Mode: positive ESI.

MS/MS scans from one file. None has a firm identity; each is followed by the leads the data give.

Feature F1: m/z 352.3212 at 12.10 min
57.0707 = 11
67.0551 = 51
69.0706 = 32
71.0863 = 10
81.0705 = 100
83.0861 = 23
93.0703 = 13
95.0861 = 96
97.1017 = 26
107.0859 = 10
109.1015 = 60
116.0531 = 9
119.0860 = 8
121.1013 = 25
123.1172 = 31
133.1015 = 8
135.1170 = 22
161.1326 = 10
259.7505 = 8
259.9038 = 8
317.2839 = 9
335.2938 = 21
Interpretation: Ion C22H42NO2+, likely [M+NH4]+ of C22H38O2; structure open. Class: Fatty Acyls. Estimated probability 0.89.
Peak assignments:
  161.1326: C12H17+
  133.1015: C10H13+
  119.0860: C9H11+
  109.1015: C8H13+
  107.0859: C8H11+
  97.1017: C7H13+
  95.0861: C7H11+
  93.0703: C7H9+
  83.0861: C6H11+
  81.0705: C6H9+
  71.0863: C5H11+
  69.0706: C5H9+
  67.0551: C5H7+
  57.0707: C4H9+

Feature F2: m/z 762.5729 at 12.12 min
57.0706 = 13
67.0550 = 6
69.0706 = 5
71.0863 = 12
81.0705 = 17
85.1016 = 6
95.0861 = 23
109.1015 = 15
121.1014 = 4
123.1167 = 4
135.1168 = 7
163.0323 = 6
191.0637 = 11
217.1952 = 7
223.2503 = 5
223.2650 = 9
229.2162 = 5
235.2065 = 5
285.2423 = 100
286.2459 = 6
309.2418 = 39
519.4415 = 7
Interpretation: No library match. Formula: undetermined. Small ions: 109.1015 C8H13+, 95.0861 C7H11+, 85.1016 C6H13+, 81.0705 C6H9+, 71.0863 C5H11+, 67.0550 C5H7+, 57.0706 C4H9+.

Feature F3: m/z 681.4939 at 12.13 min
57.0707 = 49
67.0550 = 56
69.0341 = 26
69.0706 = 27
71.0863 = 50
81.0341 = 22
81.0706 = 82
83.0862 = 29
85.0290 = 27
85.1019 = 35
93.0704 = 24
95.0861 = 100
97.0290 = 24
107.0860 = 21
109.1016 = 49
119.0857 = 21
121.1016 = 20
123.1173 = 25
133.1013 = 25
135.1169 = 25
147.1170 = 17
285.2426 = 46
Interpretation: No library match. Formula candidates: C39H69O9+ (score 0.73, explains 80%). Top candidate: [M+H]+ of C39H68O9. Assuming C39H69O9+: peaks explained: 147.1170 C11H15+, 133.1013 C10H13+, 119.0857 C9H11+, 109.1016 C8H13+, 107.0860 C8H11+, 97.0290 C5H5O2+, 95.0861 C7H11+, 93.0704 C7H9+, 85.1019 C6H13+, 85.0290 C4H5O2+, 83.0862 C6H11+, 81.0706 C6H9+, 81.0341 C5H5O+, 71.0863 C5H11+, 69.0706 C5H9+, 69.0341 C4H5O+, 67.0550 C5H7+, 57.0707 C4H9+.

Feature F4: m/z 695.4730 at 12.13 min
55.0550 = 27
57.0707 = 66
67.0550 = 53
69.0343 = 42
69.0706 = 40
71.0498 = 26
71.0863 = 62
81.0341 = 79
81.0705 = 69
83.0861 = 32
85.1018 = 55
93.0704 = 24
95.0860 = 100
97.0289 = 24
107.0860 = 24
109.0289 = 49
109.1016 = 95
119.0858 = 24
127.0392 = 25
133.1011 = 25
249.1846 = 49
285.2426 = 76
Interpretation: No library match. Formula: undetermined. Small ions: 127.0392 C6H7O3+, 119.0858 C9H11+, 109.1016 C8H13+, 109.0289 C6H5O2+, 107.0860 C8H11+, 97.0289 C5H5O2+, 95.0860 C7H11+, 93.0704 C7H9+, 85.1018 C6H13+, 83.0861 C6H11+, 81.0705 C6H9+, 81.0341 C5H5O+, 71.0863 C5H11+, 71.0498 C4H7O+, 69.0706 C5H9+, 69.0343 C4H5O+, 67.0550 C5H7+, 57.0707 C4H9+.

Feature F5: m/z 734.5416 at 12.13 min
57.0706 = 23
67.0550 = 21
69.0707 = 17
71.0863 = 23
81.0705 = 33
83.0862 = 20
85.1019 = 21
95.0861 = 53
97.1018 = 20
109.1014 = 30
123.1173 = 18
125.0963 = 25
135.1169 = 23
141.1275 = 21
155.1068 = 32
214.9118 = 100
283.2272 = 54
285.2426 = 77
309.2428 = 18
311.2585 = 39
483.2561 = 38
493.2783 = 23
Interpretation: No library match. Formula: undetermined. Small ions: 109.1014 C8H13+, 97.1018 C7H13+, 95.0861 C7H11+, 85.1019 C6H13+, 83.0862 C6H11+, 81.0705 C6H9+, 71.0863 C5H11+, 69.0707 C5H9+, 67.0550 C5H7+, 57.0706 C4H9+.

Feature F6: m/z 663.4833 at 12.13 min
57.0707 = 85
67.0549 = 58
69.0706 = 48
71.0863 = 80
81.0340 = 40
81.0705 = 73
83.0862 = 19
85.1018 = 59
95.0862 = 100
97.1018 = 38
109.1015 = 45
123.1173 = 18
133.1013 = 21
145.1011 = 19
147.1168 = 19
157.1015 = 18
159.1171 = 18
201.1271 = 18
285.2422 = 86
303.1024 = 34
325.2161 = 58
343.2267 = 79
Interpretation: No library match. Formula: undetermined. Small ions: 109.1015 C8H13+, 97.1018 C7H13+, 95.0862 C7H11+, 85.1018 C6H13+, 83.0862 C6H11+, 81.0705 C6H9+, 81.0340 C5H5O+, 71.0863 C5H11+, 69.0706 C5H9+, 67.0549 C5H7+.

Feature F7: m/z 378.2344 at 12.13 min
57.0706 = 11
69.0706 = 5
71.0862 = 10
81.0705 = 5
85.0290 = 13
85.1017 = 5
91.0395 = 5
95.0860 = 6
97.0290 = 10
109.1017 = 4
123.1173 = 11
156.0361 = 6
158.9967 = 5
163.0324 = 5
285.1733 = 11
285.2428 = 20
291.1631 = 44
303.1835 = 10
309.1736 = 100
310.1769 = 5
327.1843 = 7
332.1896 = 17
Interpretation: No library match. Formula: undetermined. Small ions: 97.0290 C5H5O2+, 95.0860 C7H11+, 91.0395 C3H7O3+, 85.0290 C4H5O2+, 81.0705 C6H9+, 71.0862 C5H11+, 69.0706 C5H9+, 57.0706 C4H9+.

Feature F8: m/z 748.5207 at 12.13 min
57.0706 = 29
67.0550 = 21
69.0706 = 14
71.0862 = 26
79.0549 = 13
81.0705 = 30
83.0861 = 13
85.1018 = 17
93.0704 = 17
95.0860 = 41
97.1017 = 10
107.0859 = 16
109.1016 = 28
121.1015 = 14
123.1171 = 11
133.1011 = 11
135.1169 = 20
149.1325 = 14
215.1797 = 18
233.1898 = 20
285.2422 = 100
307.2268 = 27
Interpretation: Ion formula probably C39H74NO12+. Another ion of the same compound would help confirm this. Estimated probability 0.71.
Peak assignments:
  215.1797: C16H23+
  149.1325: C11H17+
  133.1011: C10H13+
  109.1016: C8H13+
  107.0859: C8H11+
  97.1017: C7H13+
  95.0860: C7H11+
  93.0704: C7H9+
  85.1018: C6H13+
  83.0861: C6H11+
  81.0705: C6H9+
  79.0549: C6H7+
  71.0862: C5H11+
  69.0706: C5H9+
  67.0550: C5H7+
  57.0706: C4H9+

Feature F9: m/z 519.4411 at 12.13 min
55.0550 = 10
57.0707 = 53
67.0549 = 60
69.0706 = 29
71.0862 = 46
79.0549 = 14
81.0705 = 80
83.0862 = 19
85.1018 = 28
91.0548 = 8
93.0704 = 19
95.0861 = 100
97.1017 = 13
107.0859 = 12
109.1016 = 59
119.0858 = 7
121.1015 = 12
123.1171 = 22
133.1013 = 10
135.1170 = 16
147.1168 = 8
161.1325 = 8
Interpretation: Ion formula probably C33H59O4+. Class: Glycerolipids. Estimated probability 0.76.
Peak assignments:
  161.1325: C12H17+
  147.1168: C11H15+
  133.1013: C10H13+
  119.0858: C9H11+
  109.1016: C8H13+
  107.0859: C8H11+
  97.1017: C7H13+
  95.0861: C7H11+
  93.0704: C7H9+
  91.0548: C7H7+
  85.1018: C6H13+
  83.0862: C6H11+
  81.0705: C6H9+
  79.0549: C6H7+
  71.0862: C5H11+
  69.0706: C5H9+
  67.0549: C5H7+
  57.0707: C4H9+
  55.0550: C4H7+

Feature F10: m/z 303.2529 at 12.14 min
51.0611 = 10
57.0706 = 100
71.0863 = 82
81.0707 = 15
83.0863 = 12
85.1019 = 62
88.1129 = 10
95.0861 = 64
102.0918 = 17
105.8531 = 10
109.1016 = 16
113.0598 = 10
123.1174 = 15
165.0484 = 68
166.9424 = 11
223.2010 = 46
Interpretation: Tentatively the lipid MG 14:0 (C17H34O4, [M+H]+). Estimated probability 0.52.
Peak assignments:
  113.0598: C6H9O2+
  109.1016: C8H13+
  95.0861: C7H11+
  85.1019: C6H13+
  83.0863: C6H11+
  81.0707: C6H9+
  71.0863: C5H11+
  57.0706: C4H9+

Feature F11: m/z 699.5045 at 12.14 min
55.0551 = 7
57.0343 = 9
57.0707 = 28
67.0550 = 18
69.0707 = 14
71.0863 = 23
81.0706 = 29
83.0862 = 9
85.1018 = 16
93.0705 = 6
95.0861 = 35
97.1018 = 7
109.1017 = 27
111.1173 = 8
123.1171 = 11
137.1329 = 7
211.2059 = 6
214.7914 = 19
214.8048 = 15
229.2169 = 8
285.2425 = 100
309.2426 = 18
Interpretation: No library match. Formula: undetermined. Small ions: 137.1329 C10H17+, 111.1173 C8H15+, 109.1017 C8H13+, 97.1018 C7H13+, 95.0861 C7H11+, 93.0705 C7H9+, 85.1018 C6H13+, 83.0862 C6H11+, 81.0706 C6H9+, 71.0863 C5H11+, 69.0707 C5H9+, 67.0550 C5H7+, 57.0343 C3H5O+.

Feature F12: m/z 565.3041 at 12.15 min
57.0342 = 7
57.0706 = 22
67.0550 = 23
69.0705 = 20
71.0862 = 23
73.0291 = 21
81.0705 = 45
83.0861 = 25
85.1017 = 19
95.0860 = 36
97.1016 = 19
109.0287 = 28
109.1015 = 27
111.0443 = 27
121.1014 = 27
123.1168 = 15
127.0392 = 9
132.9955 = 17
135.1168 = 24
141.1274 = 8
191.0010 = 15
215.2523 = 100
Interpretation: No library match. Formula: undetermined. Small ions: 127.0392 C6H7O3+, 111.0443 C6H7O2+, 109.1015 C8H13+, 109.0287 C6H5O2+, 97.1016 C7H13+, 95.0860 C7H11+, 85.1017 C6H13+, 83.0861 C6H11+, 81.0705 C6H9+, 73.0291 C3H5O2+, 71.0862 C5H11+, 69.0705 C5H9+, 67.0550 C5H7+, 57.0706 C4H9+, 57.0342 C3H5O+.

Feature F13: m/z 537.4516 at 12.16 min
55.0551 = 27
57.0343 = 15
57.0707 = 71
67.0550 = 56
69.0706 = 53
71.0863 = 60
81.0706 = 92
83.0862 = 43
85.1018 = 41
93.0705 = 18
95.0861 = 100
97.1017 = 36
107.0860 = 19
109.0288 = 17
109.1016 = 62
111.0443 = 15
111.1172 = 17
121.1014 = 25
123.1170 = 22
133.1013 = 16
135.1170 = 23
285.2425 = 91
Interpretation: Ion C33H61O5+, likely [M+H]+ of C33H60O5; structure open. Class: Glycerolipids. Estimated probability 0.95.
Peak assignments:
  133.1013: C10H13+
  111.1172: C8H15+
  111.0443: C6H7O2+
  109.1016: C8H13+
  109.0288: C6H5O2+
  107.0860: C8H11+
  97.1017: C7H13+
  95.0861: C7H11+
  93.0705: C7H9+
  85.1018: C6H13+
  83.0862: C6H11+
  81.0706: C6H9+
  71.0863: C5H11+
  69.0706: C5H9+
  67.0550: C5H7+
  57.0707: C4H9+
  57.0343: C3H5O+
  55.0551: C4H7+

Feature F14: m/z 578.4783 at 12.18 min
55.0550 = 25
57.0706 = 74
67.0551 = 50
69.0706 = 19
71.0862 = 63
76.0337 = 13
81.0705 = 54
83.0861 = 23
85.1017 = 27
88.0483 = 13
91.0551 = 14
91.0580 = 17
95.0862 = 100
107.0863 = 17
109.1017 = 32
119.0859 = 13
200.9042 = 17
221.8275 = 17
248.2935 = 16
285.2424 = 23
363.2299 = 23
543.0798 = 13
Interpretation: Ion formula probably C35H64NO5+.
Peak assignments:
  119.0859: C9H11+
  109.1017: C8H13+
  107.0863: C8H11+
  95.0862: C7H11+
  91.0551: C7H7+
  85.1017: C6H13+
  83.0861: C6H11+
  81.0705: C6H9+
  71.0862: C5H11+
  69.0706: C5H9+
  67.0551: C5H7+
  57.0706: C4H9+
  55.0550: C4H7+

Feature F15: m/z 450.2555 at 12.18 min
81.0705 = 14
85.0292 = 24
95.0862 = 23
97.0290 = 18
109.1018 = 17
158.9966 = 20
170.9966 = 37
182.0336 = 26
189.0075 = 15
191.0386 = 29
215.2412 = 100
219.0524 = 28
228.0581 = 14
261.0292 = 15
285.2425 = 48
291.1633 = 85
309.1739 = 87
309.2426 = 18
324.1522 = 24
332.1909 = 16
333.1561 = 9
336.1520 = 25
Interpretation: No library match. Formula: undetermined. Small ions: 109.1018 C8H13+, 97.0290 C5H5O2+, 95.0862 C7H11+, 85.0292 C4H5O2+, 81.0705 C6H9+.
